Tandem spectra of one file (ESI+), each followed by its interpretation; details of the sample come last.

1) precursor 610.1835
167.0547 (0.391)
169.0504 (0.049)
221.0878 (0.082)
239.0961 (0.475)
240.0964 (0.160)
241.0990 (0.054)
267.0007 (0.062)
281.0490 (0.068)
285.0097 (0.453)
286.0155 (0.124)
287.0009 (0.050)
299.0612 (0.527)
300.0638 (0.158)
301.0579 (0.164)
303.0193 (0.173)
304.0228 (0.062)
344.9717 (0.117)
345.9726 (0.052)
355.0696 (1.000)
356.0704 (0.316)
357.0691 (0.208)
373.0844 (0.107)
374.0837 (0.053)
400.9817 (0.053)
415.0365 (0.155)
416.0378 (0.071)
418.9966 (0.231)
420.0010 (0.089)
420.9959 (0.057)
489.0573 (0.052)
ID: Likely siloxane background ion. This scan alone may not settle the call. Retention 9.7 min.

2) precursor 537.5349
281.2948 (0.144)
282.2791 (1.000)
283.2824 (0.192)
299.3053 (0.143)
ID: Tentatively N-[2-(hexadecanoylamino)ethyl]hexadecanamide, CCCCCCCCCCCCCCCC(=O)NCCNC(=O)CCCCCCCCCCCCCCC or a related isomer (C34H68N2O2, [M+H]+). Likely class: Fatty Acyls. Retention 9.8 min.
Possible structures for C34H68N2O2 [M+H]+ (probability): N-[2-(hexadecanoylamino)ethyl]hexadecanamide, CCCCCCCCCCCCCCCC(=O)NCCNC(=O)CCCCCCCCCCCCCCC (52%) | other (48%)
Peak assignments: 299.3053 C18H39N2O+ | 282.2791 C18H36NO+ | 281.2948 C18H37N2+

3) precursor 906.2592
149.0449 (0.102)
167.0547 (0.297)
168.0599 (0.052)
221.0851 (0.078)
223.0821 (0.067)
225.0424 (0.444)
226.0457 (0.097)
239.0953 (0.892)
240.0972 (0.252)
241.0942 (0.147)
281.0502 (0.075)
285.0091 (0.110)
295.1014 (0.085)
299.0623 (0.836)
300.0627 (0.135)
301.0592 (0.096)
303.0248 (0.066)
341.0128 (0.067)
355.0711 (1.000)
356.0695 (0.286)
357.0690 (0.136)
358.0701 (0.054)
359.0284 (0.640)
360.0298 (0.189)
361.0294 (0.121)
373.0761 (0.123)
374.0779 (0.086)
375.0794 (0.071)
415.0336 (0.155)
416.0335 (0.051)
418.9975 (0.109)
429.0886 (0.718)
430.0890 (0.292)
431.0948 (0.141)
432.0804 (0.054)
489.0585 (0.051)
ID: Likely siloxane background ion. Retention 10.8 min.

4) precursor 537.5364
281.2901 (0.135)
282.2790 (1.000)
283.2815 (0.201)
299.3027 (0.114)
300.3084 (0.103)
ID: Likely formula C34H68N2O2 ([M+H]+, ion C34H69N2O2+). This scan alone may not settle the call. Retention 9.5 min.
Possible structures for C34H68N2O2 [M+H]+ (probability): N-[2-(hexadecanoylamino)ethyl]hexadecanamide, CCCCCCCCCCCCCCCC(=O)NCCNC(=O)CCCCCCCCCCCCCCC (46%) | other (54%)
Peak assignments: 282.2790 C18H36NO+

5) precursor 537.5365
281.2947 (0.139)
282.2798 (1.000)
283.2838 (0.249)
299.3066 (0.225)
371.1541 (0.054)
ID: Tentatively N-[2-(hexadecanoylamino)ethyl]hexadecanamide, CCCCCCCCCCCCCCCC(=O)NCCNC(=O)CCCCCCCCCCCCCCC or a related isomer (C34H68N2O2, [M+H]+). Likely class: Fatty Acyls. Retention 10.3 min.
Possible structures for C34H68N2O2 [M+H]+ (probability): N-[2-(hexadecanoylamino)ethyl]hexadecanamide, CCCCCCCCCCCCCCCC(=O)NCCNC(=O)CCCCCCCCCCCCCCC (39%) | other (61%)
Peak assignments: 299.3066 C18H39N2O+ | 282.2798 C18H36NO+ | 281.2947 C18H37N2+

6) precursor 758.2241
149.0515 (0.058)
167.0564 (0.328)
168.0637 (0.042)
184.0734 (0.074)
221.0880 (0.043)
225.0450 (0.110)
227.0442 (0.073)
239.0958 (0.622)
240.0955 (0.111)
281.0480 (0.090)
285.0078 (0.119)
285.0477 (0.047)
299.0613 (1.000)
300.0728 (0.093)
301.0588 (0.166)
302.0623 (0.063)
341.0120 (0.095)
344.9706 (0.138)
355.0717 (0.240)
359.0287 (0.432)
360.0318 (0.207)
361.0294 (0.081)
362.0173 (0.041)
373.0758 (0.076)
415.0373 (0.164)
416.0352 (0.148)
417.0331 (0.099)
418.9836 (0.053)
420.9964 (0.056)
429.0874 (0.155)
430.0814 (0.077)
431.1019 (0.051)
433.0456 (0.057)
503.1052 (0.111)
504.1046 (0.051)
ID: Likely siloxane background ion. Retention 10.9 min.

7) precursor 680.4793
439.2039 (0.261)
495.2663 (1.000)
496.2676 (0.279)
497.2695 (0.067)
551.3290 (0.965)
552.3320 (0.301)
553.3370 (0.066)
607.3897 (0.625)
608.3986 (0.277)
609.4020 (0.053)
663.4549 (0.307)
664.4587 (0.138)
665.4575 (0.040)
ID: Likely Tris(2,4-di-tert-butylphenyl)phosphate, CC(C)(C)c1ccc(OP(=O)(Oc2ccc(C(C)(C)C)cc2C(C)(C)C)Oc2ccc(C(C)(C)C)cc2C(C)(C)C)c(C(C)(C)C)c1 (C42H63O4P, [M+NH4]+). Likely class: Organic phosphoric acids and derivatives. Retention 9.8 min.
Possible structures for C42H63O4P [M+NH4]+ (probability): Tris(2,4-di-tert-butylphenyl)phosphate, CC(C)(C)c1ccc(OP(=O)(Oc2ccc(C(C)(C)C)cc2C(C)(C)C)Oc2ccc(C(C)(C)C)cc2C(C)(C)C)c(C(C)(C)C)c1 (80%) | other (20%)
Peak assignments: 663.4549 C42H64O4P+ (NH3 lost) | 608.3986 C38H57O4P+• | 607.3897 C38H56O4P+ (C4H11N lost) | 551.3290 C34H48O4P+ | 495.2663 C30H40O4P+ | 439.2039 C26H32O4P+

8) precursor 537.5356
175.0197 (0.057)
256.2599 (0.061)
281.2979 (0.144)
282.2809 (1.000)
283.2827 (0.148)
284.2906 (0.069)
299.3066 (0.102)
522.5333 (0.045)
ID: Composition C34H69N2O2+; not identified further. This scan alone may not settle the call. Retention 9.5 min.

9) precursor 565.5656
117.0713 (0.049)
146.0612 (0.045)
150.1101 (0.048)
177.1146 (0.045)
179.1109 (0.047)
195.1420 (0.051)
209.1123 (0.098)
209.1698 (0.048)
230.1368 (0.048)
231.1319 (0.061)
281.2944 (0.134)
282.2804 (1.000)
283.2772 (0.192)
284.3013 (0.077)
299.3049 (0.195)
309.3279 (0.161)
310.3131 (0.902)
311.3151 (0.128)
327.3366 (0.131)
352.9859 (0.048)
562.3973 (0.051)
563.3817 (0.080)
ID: Composition C36H73N2O2+; not identified further. This scan alone may not settle the call. Retention 9.5 min.

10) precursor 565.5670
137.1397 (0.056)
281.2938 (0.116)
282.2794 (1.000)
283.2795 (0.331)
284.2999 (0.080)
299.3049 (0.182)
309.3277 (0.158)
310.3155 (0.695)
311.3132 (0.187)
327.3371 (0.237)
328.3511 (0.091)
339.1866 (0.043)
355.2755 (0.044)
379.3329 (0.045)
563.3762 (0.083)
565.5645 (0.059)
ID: Likely N-[2-(hexadecanoylamino)ethyl]octadecanamide, CCCCCCCCCCCCCCCCCC(=O)NCCNC(=O)CCCCCCCCCCCCCCC or a close isomer (C36H72N2O2, [M+H]+). Likely class: Fatty Acyls. This scan alone may not settle the call. Retention 9.5 min.
Possible structures for C36H72N2O2 [M+H]+ (probability): N-[2-(hexadecanoylamino)ethyl]octadecanamide, CCCCCCCCCCCCCCCCCC(=O)NCCNC(=O)CCCCCCCCCCCCCCC (73%) | other (27%)
Peak assignments: 565.5645 C36H73N2O2+ (precursor) | 327.3371 C20H43N2O+ | 309.3277 C20H41N2+ | 299.3049 C18H39N2O+ | 282.2794 C18H36NO+

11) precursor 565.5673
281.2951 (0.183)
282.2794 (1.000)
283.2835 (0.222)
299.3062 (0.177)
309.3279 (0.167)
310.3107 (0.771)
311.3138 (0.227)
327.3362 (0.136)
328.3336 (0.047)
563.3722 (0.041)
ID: Likely N-[2-(hexadecanoylamino)ethyl]octadecanamide, CCCCCCCCCCCCCCCCCC(=O)NCCNC(=O)CCCCCCCCCCCCCCC or a close isomer (C36H72N2O2, [M+H]+). Likely class: Fatty Acyls. Retention 10.6 min.
Possible structures for C36H72N2O2 [M+H]+ (probability): N-[2-(hexadecanoylamino)ethyl]octadecanamide, CCCCCCCCCCCCCCCCCC(=O)NCCNC(=O)CCCCCCCCCCCCCCC (73%) | other (27%)
Peak assignments: 327.3362 C20H43N2O+ | 310.3107 C20H40NO+ | 299.3062 C18H39N2O+ | 282.2794 C18H36NO+ | 281.2951 C18H37N2+

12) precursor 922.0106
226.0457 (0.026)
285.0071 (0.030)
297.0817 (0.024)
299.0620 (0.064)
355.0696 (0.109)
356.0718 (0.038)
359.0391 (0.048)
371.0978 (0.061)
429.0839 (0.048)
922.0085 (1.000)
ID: Likely siloxane background ion. Retention 9.7 min.

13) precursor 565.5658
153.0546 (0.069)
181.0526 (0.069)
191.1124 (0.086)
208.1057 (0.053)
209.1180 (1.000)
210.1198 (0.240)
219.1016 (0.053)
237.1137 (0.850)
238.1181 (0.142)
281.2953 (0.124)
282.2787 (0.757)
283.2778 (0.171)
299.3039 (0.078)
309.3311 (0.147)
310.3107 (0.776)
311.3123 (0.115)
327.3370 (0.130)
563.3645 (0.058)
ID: Composition C36H73N2O2+; not identified further. Retention 9.6 min.

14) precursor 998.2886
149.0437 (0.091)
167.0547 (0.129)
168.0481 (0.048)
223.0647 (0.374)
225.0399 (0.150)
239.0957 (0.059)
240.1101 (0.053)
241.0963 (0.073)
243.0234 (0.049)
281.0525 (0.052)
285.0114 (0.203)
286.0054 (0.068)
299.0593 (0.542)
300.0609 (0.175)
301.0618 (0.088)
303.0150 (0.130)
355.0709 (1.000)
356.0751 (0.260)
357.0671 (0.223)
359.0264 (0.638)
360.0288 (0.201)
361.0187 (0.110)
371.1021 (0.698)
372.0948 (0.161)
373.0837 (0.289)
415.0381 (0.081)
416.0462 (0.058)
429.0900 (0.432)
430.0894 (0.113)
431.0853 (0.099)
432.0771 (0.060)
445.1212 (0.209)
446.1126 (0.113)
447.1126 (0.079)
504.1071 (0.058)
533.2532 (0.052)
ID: Likely siloxane background ion. Retention 10.1 min.

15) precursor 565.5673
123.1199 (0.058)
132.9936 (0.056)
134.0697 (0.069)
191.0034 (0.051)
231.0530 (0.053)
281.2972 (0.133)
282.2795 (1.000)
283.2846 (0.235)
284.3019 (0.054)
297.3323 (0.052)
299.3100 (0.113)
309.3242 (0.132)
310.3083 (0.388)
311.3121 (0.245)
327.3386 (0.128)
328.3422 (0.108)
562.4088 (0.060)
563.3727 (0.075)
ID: Tentative composition C36H73N2O2+. This spectrum alone may not be enough to confirm it. Retention 10.2 min.

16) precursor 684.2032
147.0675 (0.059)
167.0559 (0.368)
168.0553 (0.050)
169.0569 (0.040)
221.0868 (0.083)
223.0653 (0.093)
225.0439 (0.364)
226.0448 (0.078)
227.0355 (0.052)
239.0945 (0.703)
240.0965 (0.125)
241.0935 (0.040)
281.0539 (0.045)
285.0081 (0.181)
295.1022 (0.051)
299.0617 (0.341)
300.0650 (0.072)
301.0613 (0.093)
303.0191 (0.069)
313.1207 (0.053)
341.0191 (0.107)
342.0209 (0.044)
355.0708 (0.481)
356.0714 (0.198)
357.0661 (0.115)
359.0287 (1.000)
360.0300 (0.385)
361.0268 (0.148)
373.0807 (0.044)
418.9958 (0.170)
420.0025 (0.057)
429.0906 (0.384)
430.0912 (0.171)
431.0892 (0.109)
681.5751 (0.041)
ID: Likely siloxane background ion. Retention 10.2 min.

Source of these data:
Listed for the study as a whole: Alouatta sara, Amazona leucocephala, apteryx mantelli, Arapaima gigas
Acquired on: maXis
Order: perciformes
Material: gall bladder
Extract: methanol (100%)
Method: positive ESI, C18, maXis qTOF
Dataset: BileAcid - AnimalExtracts 88 positive
MassIVE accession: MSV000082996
